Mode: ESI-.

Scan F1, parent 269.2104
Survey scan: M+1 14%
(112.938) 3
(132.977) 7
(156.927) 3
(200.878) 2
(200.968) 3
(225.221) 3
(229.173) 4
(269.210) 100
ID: The ion is C16H29O3-. This scan alone may not settle the call. Elutes at 0.2 min. Collision energy 25.

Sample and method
Species: Mus musculus
MS platform: Thermo Q Exactive Plus Orbitrap
Preparation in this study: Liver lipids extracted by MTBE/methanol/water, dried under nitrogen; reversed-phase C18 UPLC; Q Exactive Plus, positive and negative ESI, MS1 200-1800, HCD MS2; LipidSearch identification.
Time: 16 weeks
Treatment: normal diet
Material: liver
Genotype: wild type
Method: negative mode, reversed phase C18
Study: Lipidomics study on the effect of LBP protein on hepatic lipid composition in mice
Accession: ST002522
